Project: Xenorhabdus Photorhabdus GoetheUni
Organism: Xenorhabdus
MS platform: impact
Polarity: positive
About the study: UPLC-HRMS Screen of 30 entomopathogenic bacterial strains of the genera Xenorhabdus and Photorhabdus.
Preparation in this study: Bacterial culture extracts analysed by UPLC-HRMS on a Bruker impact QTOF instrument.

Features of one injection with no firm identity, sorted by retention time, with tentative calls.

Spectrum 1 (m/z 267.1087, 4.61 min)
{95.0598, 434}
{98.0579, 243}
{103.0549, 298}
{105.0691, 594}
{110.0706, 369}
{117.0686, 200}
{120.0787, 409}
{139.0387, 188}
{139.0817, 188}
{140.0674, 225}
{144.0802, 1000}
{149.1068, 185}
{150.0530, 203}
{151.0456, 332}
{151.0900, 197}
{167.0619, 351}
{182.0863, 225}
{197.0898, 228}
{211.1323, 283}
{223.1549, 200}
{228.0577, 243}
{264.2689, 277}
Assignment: Best ion formula, uncertain: C14H16N2NaO2+.

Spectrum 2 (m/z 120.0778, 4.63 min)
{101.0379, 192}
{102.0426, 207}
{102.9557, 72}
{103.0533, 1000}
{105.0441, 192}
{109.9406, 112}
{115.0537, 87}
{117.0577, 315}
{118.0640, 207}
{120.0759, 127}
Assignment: Small ions: 118.0640 C8H8N+.

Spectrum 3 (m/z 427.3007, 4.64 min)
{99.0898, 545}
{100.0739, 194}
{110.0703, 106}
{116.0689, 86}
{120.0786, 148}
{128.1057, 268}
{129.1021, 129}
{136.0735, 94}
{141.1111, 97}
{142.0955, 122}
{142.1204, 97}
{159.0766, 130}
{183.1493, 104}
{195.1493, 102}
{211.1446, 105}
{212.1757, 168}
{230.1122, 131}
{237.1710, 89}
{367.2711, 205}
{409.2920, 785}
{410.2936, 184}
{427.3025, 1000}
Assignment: Small ions: 142.0955 C6H12N3O+, 129.1021 C6H13N2O+, 116.0689 C5H10NO2+, 99.0898 C5H11N2+.

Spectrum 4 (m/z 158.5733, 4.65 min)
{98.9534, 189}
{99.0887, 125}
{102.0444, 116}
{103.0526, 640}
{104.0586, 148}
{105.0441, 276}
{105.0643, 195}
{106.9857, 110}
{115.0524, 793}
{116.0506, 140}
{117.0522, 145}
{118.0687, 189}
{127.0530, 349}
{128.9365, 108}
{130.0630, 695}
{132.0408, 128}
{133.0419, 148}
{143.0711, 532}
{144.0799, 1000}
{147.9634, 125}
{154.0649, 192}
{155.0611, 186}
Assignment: Unknown.

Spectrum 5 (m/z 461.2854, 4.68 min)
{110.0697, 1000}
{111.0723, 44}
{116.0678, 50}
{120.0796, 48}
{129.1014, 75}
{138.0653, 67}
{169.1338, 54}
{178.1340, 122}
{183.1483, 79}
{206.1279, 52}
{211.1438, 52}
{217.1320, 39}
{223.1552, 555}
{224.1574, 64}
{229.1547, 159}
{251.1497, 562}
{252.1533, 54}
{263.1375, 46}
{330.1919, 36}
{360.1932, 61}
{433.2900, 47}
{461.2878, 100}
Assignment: Best ion formula, uncertain: C23H37N6O4+. Estimated probability 0.57.
Fragment ions: 461.2878 precursor; 433.2900 C22H37N6O3+ (loss of CO); 263.1375 C14H19N2O3+ (loss of C9H18N4O); 251.1497 C14H21NO3+•; 229.1547 C14H19N3+•; 223.1552 C13H21NO2+•; 206.1279 C11H16N3O+; 183.1483 C10H19N2O+; 178.1340 C12H18O+•; 138.0653 C6H8N3O+; 129.1014 C6H13N2O+; 120.0796 C8H10N+; 110.0697 C5H8N3+

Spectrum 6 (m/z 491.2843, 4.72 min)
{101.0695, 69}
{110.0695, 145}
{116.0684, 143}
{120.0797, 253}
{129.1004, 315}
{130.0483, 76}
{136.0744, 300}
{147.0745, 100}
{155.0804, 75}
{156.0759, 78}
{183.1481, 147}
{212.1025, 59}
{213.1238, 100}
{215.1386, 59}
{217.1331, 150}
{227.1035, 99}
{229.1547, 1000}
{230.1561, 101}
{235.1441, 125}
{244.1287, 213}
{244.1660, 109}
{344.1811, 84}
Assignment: Ion C25H39N4O6+, likely [M+H]+ of C25H38N4O6; structure open. Estimated probability 0.74.
Fragment ions: 229.1547 C14H19N3+•; 183.1481 C10H19N2O+; 156.0759 C6H10N3O2+; 155.0804 C7H11N2O2+; 147.0745 C5H11N2O3+; 136.0744 C8H10NO+; 130.0483 C5H8NO3+; 129.1004 C6H13N2O+; 120.0797 C8H10N+; 110.0695 C5H8N3+; 101.0695 C4H9N2O+

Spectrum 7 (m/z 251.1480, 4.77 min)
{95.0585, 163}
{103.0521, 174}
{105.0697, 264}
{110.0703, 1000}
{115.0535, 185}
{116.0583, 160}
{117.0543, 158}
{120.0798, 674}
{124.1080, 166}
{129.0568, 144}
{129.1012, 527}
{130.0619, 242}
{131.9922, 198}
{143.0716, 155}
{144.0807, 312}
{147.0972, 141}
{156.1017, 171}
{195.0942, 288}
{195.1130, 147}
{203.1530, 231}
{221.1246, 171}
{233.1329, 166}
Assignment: Small ions: 120.0798 C8H10N+, 117.0543 C5H9O3+, 105.0697 C8H9+. Often a marker: 120.0798 (phenylalanine immonium); isomers are possible.

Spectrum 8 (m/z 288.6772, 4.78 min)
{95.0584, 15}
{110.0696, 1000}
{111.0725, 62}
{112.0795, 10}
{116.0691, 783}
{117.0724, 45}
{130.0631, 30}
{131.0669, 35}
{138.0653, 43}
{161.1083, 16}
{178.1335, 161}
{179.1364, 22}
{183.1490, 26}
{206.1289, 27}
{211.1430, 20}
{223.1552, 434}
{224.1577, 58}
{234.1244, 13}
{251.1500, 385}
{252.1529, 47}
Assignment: Unknown.

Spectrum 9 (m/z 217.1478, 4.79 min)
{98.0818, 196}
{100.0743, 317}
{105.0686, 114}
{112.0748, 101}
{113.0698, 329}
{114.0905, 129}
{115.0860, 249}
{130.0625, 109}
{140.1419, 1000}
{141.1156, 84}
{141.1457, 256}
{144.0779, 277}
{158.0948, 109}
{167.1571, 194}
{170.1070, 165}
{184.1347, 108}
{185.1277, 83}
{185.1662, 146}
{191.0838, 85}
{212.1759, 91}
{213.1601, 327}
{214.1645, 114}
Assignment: Small ions: 140.1419 C9H18N+.

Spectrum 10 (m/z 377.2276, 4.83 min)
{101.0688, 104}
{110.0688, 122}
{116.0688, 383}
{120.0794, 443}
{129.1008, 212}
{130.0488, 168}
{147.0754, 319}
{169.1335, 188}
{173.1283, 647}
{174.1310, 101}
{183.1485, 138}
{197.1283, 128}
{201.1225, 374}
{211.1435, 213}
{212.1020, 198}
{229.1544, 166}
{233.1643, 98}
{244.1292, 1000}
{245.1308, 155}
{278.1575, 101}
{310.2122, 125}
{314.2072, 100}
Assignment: Small ions: 130.0488 C5H8NO3+, 120.0794 C8H10N+, 116.0688 C5H10NO2+. Often a marker: 120.0794 (phenylalanine immonium); isomers are possible.

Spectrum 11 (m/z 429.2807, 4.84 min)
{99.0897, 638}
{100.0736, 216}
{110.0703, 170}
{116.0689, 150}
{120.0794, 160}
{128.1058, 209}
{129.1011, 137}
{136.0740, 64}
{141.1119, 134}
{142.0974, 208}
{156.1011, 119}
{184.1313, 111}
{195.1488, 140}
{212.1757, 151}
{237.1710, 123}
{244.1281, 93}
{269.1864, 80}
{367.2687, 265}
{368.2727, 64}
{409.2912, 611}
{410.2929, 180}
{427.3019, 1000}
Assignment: Small ions: 156.1011 C8H14NO2+, 141.1119 C6H13N4+, 120.0794 C8H10N+, 116.0689 C5H10NO2+. Often a marker: 120.0794 (phenylalanine immonium); isomers are possible.

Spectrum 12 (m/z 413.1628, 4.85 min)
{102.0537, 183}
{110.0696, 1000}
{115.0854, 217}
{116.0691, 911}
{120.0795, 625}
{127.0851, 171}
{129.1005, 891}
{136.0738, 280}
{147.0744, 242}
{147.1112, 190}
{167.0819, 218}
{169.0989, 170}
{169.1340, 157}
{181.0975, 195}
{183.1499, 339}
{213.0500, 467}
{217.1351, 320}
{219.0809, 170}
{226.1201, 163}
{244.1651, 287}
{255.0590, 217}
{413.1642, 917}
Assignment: Small ions: 169.0989 C13H13+, 147.1112 C6H15N2O2+, 147.0744 C5H11N2O3+, 120.0795 C8H10N+, 116.0691 C5H10NO2+, 115.0854 C5H11N2O+, 110.0696 C5H8N3+, 102.0537 C4H8NO2+. Often a marker: 120.0795 (phenylalanine immonium), 110.0696 (histidine immonium); isomers are possible.

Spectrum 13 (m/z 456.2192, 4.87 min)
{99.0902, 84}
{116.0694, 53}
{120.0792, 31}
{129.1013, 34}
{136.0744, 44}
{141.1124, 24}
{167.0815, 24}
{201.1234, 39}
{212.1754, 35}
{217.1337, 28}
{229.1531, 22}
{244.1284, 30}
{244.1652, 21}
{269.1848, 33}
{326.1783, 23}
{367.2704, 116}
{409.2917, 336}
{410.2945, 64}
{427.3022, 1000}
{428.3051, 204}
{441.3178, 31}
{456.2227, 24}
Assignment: Small ions: 116.0694 C5H10NO2+, 99.0902 C5H11N2+.

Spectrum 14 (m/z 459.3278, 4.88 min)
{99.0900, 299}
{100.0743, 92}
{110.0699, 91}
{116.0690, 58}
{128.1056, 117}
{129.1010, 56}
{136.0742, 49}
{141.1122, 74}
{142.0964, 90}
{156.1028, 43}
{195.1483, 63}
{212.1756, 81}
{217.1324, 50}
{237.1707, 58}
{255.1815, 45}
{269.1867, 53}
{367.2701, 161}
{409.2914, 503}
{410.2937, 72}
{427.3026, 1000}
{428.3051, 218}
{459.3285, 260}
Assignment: Formula candidates: C26H43N4O3+ (score 0.09, explains 90%). Small ions: 116.0690 C5H10NO2+, 110.0699 C5H8N3+, 99.0900 C5H11N2+.

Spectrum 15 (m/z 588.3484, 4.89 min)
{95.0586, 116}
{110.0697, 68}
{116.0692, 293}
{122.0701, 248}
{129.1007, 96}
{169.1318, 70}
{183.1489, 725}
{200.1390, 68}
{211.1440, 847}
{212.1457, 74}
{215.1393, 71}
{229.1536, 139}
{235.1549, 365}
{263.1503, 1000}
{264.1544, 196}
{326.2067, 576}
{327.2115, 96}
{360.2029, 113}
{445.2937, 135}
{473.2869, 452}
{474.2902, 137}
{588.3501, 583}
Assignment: Small ions: 116.0692 C5H10NO2+, 110.0697 C5H8N3+.

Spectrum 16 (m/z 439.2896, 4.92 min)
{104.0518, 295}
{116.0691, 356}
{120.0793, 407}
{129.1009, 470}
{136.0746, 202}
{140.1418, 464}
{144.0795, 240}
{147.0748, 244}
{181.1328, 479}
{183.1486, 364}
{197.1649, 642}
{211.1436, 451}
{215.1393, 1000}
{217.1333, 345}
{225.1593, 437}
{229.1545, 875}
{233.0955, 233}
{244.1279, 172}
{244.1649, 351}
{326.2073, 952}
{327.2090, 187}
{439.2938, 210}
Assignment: Ion C22H39N4O5+, likely [M+H]+ of C22H38N4O5; structure open. A better scan would help confirm this. Estimated probability 0.76.
Fragment ions: 244.1279 C10H18N3O4+ (loss of C12H21NO); 229.1545 C14H19N3+•; 215.1393 C13H17N3+•; 183.1486 C10H19N2O+; 181.1328 C10H17N2O+; 147.0748 C5H11N2O3+; 144.0795 C10H10N+; 140.1418 C9H18N+; 136.0746 C8H10NO+; 129.1009 C6H13N2O+; 120.0793 C8H10N+; 116.0691 C5H10NO2+

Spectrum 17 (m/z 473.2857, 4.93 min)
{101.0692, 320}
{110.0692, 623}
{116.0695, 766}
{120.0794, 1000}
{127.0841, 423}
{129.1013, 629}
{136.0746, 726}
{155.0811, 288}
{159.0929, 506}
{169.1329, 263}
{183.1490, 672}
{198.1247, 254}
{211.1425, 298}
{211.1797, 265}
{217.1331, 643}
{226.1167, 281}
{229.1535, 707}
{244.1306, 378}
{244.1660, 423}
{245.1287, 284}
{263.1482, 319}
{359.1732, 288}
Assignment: Small ions: 169.1329 C9H17N2O+, 136.0746 C8H10NO+, 129.1013 C6H13N2O+, 120.0794 C8H10N+, 116.0695 C5H10NO2+, 101.0692 C4H9N2O+. Often a marker: 136.0746 (tyrosine immonium), 120.0794 (phenylalanine immonium); isomers are possible.

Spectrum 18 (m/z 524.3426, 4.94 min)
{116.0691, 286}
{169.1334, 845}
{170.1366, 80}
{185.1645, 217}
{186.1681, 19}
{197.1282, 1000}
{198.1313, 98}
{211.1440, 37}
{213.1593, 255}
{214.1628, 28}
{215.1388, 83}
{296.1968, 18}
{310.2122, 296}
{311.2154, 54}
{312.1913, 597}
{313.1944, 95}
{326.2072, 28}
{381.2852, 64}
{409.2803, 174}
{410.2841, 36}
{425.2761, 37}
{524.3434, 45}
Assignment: Best ion formula, uncertain: C26H46N5O6+. A better scan would help confirm this.

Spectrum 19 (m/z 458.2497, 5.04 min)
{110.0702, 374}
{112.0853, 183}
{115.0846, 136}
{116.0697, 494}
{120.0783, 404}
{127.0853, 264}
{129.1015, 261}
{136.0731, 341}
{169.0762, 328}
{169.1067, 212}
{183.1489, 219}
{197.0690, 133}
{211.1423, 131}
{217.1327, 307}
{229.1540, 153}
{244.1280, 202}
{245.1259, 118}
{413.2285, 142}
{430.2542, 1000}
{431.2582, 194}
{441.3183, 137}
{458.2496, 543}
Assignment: Best ion formula, uncertain: C22H32N7O4+. A better scan would help confirm this. Estimated probability 0.69.
Fragment ions: 458.2496 precursor; 430.2542 C21H32N7O3+ (loss of CO); 245.1259 C14H17N2O2+; 229.1540 C11H21N2O3+; 217.1327 C13H17N2O+; 211.1423 C11H19N2O2+; 197.0690 C12H9N2O+; 169.1067 C7H13N4O+; 136.0731 C6H8N4+•; 129.1015 C6H13N2O+; 127.0853 C6H11N2O+; 116.0697 C5H10NO2+; 112.0853 C5H10N3+; 110.0702 C5H8N3+

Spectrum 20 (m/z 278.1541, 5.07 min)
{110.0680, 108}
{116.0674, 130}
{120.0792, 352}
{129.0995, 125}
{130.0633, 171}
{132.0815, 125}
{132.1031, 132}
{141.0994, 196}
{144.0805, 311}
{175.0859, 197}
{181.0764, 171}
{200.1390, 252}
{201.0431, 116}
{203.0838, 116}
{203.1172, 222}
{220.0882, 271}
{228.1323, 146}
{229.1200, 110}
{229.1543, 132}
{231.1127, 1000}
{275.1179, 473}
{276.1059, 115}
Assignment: Small ions: 130.0633 C9H8N+, 120.0792 C8H10N+. Often a marker: 130.0633 (indole methylene), 120.0792 (phenylalanine immonium); isomers are possible.

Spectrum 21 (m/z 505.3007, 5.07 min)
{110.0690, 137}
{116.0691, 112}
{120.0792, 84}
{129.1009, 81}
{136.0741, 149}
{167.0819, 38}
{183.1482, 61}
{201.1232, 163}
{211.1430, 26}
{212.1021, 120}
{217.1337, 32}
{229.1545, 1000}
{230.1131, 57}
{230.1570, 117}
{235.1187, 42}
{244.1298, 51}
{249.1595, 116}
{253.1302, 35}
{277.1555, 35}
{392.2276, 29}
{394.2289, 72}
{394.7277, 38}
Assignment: Best ion formula, uncertain: C26H41N4O6+. Estimated probability 0.56.
Fragment ions: 394.2289 C20H32N3O5+ (loss of C6H9NO); 229.1545 C14H19N3+•; 201.1232 C12H15N3+•; 183.1482 C10H19N2O+; 136.0741 C8H10NO+; 129.1009 C6H13N2O+; 120.0792 C8H10N+; 116.0691 C5H10NO2+

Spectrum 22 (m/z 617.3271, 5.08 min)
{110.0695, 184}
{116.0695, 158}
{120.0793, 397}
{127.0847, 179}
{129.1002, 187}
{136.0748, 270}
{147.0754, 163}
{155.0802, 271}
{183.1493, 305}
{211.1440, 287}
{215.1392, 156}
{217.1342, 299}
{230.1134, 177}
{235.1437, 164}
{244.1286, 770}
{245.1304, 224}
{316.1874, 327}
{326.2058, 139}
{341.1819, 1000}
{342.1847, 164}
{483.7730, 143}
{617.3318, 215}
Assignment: Small ions: 136.0748 C8H10NO+, 120.0793 C8H10N+, 116.0695 C5H10NO2+, 110.0695 C5H8N3+. Often a marker: 136.0748 (tyrosine immonium), 120.0793 (phenylalanine immonium), 110.0695 (histidine immonium); isomers are possible.
